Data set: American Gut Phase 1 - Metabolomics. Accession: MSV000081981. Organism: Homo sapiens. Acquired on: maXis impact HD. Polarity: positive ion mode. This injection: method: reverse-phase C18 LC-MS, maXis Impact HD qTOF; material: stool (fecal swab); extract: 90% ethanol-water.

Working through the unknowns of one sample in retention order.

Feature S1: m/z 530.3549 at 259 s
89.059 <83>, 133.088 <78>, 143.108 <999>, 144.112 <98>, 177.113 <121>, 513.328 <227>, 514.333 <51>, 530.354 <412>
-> Composition C24H52NO11+; not identified further. A better scan would help confirm this.

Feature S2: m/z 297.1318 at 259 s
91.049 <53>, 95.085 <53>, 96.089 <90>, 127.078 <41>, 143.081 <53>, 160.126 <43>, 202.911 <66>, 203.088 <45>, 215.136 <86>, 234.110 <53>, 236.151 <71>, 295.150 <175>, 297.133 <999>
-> By mass alone: 143.081 C6H11N2O2+, 95.085 C7H11+. Formula: undetermined. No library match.

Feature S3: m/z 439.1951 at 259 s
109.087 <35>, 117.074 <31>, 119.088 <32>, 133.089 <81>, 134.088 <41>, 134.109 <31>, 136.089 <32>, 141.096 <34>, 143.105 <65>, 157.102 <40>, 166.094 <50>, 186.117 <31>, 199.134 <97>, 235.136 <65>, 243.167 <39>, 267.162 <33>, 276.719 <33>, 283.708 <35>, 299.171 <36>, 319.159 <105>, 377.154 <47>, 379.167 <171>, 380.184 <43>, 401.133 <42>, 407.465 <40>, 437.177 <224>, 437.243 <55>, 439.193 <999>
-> Best ion formula, uncertain: C20H32NaO9+. A better scan would help confirm this.

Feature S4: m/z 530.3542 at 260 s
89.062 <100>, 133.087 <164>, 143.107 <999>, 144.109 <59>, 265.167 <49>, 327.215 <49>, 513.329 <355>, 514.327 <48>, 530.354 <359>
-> Tentatively CCCCCC(=O)OCCOCCOCCOCCOCCOCCOCCOCCOCCO (C24H48O11, [M+NH4]+). Class: Fatty Acyls.
Peak assignments: m/z 530.354 C24H52NO11+ precursor | m/z 513.329 C24H49O11+ (NH3 lost) | m/z 143.107 C8H15O2+
Possible structures for C24H48O11 [M+NH4]+ (probability): CCCCCC(=O)OCCOCCOCCOCCOCCOCCOCCOCCOCCO, p=69% | none of these, p=31%

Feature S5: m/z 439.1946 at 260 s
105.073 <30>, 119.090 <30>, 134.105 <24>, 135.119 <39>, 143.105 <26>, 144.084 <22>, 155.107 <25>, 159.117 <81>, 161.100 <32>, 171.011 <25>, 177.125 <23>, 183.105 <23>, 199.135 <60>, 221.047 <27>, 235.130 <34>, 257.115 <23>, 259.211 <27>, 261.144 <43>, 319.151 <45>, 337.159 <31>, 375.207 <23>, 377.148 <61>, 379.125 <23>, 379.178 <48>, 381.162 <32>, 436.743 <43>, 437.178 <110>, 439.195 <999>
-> Best ion formula, uncertain: C20H32NaO9+. A better scan would help confirm this.

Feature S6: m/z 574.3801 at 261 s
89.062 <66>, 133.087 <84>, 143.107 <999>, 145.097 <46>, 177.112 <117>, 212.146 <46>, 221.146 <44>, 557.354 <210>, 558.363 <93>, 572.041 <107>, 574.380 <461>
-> Best ion formula, uncertain: C26H56NO12+. A better scan would help confirm this.
Peak assignments: m/z 574.380 C26H56NO12+ precursor | m/z 557.354 C26H53O12+ (NH3 lost) | m/z 143.107 C8H15O2+

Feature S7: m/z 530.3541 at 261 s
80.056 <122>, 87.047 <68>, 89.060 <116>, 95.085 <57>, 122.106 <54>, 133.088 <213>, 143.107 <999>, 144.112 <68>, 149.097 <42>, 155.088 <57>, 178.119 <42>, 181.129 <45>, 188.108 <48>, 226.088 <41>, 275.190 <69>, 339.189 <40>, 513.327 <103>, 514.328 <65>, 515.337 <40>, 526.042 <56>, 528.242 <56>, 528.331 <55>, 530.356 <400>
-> Best ion formula, uncertain: C24H52NO11+.
Peak assignments: m/z 530.356 C24H52NO11+ precursor | m/z 513.327 C24H49O11+ (NH3 lost) | m/z 143.107 C8H15O2+ | m/z 95.085 C7H11+ | m/z 89.060 C4H9O2+

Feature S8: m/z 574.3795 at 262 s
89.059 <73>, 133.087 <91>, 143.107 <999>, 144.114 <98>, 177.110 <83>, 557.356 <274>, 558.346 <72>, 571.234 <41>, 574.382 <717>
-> Composition C26H56NO12+; not identified further. A better scan would help confirm this.
Peak assignments: m/z 574.382 C26H56NO12+ precursor | m/z 558.346 C25H52NO12+ (CH4 lost) | m/z 143.107 C8H15O2+ | m/z 89.059 C4H9O2+
